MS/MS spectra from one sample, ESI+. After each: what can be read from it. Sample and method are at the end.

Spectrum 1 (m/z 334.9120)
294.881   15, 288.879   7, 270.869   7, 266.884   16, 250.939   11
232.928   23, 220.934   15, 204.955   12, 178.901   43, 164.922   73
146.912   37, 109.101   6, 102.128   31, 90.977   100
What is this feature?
Likely inorganic or metal-containing ion. (p = 0.80) The spectrum may be mixed. Retention time: 22.9 min. Energy setting: 25.

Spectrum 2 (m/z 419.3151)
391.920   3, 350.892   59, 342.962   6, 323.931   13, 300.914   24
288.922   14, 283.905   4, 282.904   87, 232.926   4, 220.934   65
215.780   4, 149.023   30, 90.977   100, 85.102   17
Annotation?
Composition C26H43O4+; not identified further. Much of the strong signal is not assigned to this ion. The spectrum may be mixed. Retention time: 22.9 min. Energy setting: 25.

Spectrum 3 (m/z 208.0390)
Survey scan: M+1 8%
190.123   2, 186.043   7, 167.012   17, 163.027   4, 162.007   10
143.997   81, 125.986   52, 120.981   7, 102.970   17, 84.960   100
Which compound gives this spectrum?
Likely calcium adduct ion: CaC7H10N3O2+. (p = 0.80). Retention time: 22.9 min. Energy setting: 25.

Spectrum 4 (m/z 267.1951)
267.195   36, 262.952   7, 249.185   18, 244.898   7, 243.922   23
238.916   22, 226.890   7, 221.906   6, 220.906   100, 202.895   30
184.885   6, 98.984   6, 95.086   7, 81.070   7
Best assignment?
Composition C16H27O3+; not identified further. This scan alone may not settle the call. Much of the strong signal is not assigned to this ion. The spectrum may be mixed. Retention time: 23.0 min. Energy setting: 25.

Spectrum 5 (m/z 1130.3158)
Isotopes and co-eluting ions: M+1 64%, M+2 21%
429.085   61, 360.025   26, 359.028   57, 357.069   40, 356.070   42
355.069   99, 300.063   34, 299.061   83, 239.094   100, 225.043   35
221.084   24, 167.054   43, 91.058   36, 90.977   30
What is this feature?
Likely siloxane background ion. (p = 0.95). Retention time: 23.0 min. Energy setting: 25.

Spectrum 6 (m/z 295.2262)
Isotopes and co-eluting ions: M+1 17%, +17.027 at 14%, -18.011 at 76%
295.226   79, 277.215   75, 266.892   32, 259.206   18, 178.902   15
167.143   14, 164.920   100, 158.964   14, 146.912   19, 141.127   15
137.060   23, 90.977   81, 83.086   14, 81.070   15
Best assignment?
Ion C18H31O3+, likely [M+H]+ of C18H30O3; structure open. Retention time: 22.9 min. Energy setting: 25.

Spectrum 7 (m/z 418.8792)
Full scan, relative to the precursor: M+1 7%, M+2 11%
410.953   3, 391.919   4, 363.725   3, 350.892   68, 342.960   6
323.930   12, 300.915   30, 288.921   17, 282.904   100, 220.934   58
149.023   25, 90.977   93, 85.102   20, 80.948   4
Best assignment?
Likely inorganic or metal-containing ion. (p = 0.80). Retention time: 22.9 min. Energy setting: 25.

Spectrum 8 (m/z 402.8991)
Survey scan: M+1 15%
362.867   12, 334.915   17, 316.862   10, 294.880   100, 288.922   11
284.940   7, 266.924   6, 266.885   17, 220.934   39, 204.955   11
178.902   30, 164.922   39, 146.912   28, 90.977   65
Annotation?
Likely inorganic or metal-containing ion. (p = 0.80). Retention time: 23.0 min. Energy setting: 25.

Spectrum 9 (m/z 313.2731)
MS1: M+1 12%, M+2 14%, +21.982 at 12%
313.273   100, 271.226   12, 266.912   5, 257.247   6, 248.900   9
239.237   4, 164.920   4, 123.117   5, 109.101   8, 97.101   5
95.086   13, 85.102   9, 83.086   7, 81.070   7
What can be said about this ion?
Likely the lipid MG 16:0 (C19H38O4, [M+H-H2O]+). (p = 0.71). Retention time: 23.0 min. Energy setting: 25.
Peak formulas, by exact mass: 313.273 C19H37O3+ precursor; 271.226 C16H31O3+ (C3H6 lost); 257.247 C16H33O2+ (C3H4O lost); 239.237 C16H31O+ (C3H6O2 lost); 123.117 C9H15+ (C10H22O3 lost); 109.101 C8H13+; 97.101 C7H13+; 95.086 C7H11+; 85.102 C6H13+; 83.086 C6H11+; 81.070 C6H9+

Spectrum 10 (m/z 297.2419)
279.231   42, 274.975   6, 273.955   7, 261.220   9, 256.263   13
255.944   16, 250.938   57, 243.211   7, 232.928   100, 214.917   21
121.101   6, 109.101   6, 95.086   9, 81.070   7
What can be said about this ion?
Composition C18H33O3+; not identified further. Much of the strong signal is not assigned to this ion. The spectrum may be mixed. Retention time: 22.9 min. Energy setting: 25.

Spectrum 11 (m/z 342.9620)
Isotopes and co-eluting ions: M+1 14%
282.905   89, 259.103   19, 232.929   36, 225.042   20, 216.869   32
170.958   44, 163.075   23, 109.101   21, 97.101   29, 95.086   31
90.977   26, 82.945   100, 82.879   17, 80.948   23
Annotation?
Likely inorganic or metal-containing ion. (p = 0.80). Retention time: 23.0 min. Energy setting: 25.

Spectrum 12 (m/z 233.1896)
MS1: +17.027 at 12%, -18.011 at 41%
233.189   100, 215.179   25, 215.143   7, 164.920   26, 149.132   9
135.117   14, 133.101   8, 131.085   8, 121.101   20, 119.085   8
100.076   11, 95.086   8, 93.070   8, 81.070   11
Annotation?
Composition C16H25O+; not identified further. (p = 1.00). Retention time: 23.0 min. Energy setting: 25.
Peak formulas, by exact mass: 233.189 C16H25O+ precursor; 215.179 C16H23+ (H2O lost); 149.132 C11H17+ (C5H8O lost); 135.117 C10H15+ (C6H10O lost); 133.101 C10H13+ (C6H12O lost); 131.085 C10H11+ (C6H14O lost); 121.101 C9H13+ (C7H12O lost); 119.085 C9H11+ (C7H14O lost); 95.086 C7H11+ (C9H14O lost); 93.070 C7H9+ (C9H16O lost); 81.070 C6H9+ (C10H16O lost)

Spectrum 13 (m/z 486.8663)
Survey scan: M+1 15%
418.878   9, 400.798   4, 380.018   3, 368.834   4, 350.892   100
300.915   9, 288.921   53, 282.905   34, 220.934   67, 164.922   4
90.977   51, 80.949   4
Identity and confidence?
Likely inorganic or metal-containing ion. (p = 0.80). Retention time: 23.0 min. Energy setting: 25.

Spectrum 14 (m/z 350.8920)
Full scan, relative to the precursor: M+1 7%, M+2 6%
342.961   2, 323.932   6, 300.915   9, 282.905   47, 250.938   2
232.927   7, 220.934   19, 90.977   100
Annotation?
Likely inorganic or metal-containing ion. (p = 0.80). Retention time: 22.9 min. Energy setting: 25.

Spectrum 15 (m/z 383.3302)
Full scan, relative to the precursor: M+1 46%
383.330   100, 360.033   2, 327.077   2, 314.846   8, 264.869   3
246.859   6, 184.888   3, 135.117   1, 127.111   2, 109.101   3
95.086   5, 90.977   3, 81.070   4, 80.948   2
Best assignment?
Best ion formula, uncertain: C27H43O+. This spectrum alone may not be enough to confirm it. Retention time: 23.0 min. Energy setting: 25.

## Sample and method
Organism or sample type: Homo sapiens
MS platform: ABI Sciex 6600 TripleTOF
Material: Cultured cells
Strain: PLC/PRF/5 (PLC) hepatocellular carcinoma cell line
Genotype: wild type
This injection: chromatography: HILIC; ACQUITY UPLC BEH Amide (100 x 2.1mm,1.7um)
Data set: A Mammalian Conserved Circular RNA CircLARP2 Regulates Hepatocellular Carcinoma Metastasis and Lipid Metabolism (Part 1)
